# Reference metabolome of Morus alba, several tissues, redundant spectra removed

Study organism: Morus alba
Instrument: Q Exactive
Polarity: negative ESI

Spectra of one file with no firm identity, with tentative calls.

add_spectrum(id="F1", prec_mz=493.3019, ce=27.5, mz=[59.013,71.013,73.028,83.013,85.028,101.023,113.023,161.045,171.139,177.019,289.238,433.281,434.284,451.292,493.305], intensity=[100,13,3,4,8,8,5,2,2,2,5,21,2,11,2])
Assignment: Neutral losses: C2H2O to 451.292, C2H4O2 to 433.281. Formula: undetermined. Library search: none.

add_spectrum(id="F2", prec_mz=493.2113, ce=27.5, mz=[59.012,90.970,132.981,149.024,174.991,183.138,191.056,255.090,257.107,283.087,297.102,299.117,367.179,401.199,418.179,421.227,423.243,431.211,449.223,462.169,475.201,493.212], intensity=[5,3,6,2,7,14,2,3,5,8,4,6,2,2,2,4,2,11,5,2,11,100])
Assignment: Neutral losses: H2O to 475.201, CO2 to 449.223. Formula: undetermined. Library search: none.

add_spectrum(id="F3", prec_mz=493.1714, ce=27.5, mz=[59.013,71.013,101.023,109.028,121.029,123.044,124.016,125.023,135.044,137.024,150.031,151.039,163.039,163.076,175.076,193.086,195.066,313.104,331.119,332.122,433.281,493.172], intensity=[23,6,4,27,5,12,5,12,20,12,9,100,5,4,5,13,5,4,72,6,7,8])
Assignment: Neutral losses: C6H10O5 to 331.119. Small ions: 150.031 C6H4N3O2-. Formula: undetermined. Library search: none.

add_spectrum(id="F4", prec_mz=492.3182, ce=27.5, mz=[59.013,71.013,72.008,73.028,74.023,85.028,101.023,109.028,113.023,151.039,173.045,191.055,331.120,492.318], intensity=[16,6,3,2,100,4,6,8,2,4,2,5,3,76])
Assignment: Formula: undetermined. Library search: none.

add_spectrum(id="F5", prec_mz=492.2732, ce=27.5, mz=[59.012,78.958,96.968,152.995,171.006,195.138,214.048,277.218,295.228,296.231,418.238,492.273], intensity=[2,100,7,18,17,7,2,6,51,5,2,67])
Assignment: Fragments: 295.228 C18H31O3-, 277.218 C18H29O2-, 195.138 C12H19O2-. Ion formula C23H43NO8P-; adduct and structure open.

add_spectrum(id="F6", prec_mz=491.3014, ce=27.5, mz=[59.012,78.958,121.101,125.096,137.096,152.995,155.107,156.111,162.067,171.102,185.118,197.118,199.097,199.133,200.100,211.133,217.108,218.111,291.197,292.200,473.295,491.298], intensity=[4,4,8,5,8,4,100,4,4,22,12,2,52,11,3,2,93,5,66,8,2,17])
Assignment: Assigned ions: 291.197 C18H27O3-, 217.108 C10H17O5-, 185.118 C10H17O3-. Ion formula C28H43O7-; adduct and structure open.

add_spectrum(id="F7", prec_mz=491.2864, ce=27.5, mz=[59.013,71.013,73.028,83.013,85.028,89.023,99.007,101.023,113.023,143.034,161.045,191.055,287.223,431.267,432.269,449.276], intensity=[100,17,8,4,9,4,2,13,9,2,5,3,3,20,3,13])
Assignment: Neutral losses: C2H2O to 449.276, C2H4O2 to 431.267. Formula: undetermined. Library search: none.

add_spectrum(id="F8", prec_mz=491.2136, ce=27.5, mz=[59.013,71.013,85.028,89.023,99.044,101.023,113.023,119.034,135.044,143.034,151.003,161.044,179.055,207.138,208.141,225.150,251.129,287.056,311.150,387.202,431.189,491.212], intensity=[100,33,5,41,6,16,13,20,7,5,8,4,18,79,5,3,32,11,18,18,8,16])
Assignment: Neutral losses: C6H12O6 to 311.150. Best ion formula, uncertain: C22H35O12-. This spectrum alone may not be enough to confirm it.

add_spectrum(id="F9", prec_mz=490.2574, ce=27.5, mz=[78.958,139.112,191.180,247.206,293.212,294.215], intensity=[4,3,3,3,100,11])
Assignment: A weak lead: LPE 18:3;O, C23H42NO8P, [M-H]-. Confidence 0.86.

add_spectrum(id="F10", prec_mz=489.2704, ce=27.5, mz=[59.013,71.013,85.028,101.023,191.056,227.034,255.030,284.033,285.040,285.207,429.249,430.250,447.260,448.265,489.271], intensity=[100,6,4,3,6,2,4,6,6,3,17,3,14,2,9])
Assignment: Neutral losses: C2H2O to 447.260, C2H4O2 to 429.249. Formula: undetermined. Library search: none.

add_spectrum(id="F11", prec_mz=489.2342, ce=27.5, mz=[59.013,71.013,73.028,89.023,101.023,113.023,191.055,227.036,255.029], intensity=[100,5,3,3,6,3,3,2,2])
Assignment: Best ion formula, uncertain: C23H37O11-. This spectrum alone may not be enough to confirm it.

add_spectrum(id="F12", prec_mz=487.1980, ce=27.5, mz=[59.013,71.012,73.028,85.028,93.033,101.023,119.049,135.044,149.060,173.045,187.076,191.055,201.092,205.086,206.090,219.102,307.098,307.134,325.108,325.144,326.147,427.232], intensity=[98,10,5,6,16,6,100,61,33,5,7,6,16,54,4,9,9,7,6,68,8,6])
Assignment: Candidate ion formulas, none certain: C27H27N4O5- (94% of fragment height). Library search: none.

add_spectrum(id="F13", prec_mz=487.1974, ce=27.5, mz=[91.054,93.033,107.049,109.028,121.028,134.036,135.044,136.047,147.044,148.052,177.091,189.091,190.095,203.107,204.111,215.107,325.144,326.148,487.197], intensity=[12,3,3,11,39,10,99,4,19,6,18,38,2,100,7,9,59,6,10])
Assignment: Neutral losses: C6H10O5 to 325.144. Peaks explained: 325.144 C20H21O4-, 215.107 C14H15O2-, 203.107 C13H15O2-. C26H31O9-; most likely C26H32O9 as [M-H]-. No structure assigned.

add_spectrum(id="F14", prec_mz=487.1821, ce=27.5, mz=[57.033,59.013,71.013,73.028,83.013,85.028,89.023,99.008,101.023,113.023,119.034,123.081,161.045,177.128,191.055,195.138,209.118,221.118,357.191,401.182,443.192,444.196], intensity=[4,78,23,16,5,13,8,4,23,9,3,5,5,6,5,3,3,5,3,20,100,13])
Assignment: Neutral losses: CO2 to 443.192, C3H2O3 to 401.182. Formula: undetermined. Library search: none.

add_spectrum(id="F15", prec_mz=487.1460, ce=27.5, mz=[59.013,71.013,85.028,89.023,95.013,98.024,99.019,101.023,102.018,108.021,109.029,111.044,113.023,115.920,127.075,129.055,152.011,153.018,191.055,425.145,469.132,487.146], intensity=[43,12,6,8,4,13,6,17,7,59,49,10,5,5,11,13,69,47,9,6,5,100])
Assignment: Small ions: 108.021 C4H2N3O-. Candidate ion formulas, none certain: C22H23N4O9- (91% of fragment height). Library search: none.

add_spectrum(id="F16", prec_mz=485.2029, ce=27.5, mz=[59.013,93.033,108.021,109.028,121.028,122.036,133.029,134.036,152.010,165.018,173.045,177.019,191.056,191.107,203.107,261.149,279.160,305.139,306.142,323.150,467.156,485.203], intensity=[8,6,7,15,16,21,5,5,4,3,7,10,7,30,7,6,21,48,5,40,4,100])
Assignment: Neutral losses: C6H10O5 to 323.150, C6H12O6 to 305.139. Small ions: 122.036 C5H4N3O-, 108.021 C4H2N3O-. Formula: undetermined. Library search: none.

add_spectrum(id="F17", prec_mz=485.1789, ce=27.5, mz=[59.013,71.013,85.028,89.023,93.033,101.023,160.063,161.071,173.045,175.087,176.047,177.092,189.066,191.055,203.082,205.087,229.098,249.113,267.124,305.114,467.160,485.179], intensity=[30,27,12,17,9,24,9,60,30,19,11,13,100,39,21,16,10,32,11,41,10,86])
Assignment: Small ions: 160.063 C7H6N5-. Candidate ion formulas, none certain: C22H25N6O7- (97% of fragment height). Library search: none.

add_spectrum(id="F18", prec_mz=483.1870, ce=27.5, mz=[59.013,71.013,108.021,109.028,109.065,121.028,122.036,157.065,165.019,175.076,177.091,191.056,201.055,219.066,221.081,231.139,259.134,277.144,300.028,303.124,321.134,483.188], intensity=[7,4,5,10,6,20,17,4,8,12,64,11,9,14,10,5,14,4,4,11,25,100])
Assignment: Neutral losses: C6H10O5 to 321.134, C6H12O6 to 303.124. Small ions: 122.036 C5H4N3O-, 108.021 C4H2N3O-. Formula: undetermined. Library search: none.

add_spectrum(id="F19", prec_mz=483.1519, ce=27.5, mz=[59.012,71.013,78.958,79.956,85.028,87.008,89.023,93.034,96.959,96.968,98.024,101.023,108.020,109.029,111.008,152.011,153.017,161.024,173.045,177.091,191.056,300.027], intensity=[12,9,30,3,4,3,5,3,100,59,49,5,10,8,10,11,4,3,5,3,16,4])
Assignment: Small ions: 109.029 C6H5O2-, 108.020 C4H2N3O-. Formula: undetermined. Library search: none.

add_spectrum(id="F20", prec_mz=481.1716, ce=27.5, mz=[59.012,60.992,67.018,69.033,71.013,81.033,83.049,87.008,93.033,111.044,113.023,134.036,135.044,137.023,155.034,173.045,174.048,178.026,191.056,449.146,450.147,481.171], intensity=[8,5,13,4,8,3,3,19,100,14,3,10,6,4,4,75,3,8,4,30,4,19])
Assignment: Neutral losses: CH4O to 449.146. Best ion formula, uncertain: C23H29O11-. This spectrum alone may not be enough to confirm it.

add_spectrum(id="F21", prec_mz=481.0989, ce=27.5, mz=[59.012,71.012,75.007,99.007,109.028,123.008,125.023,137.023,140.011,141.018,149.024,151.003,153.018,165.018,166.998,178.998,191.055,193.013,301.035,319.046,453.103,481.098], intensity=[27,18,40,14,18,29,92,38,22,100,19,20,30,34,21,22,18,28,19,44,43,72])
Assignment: Neutral losses: C6H12O6 to 301.035. Best ion formula, uncertain: C21H21O13-. This spectrum alone may not be enough to confirm it.

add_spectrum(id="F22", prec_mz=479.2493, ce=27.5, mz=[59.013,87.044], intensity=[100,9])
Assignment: Best ion formula, uncertain: C22H39O11-.
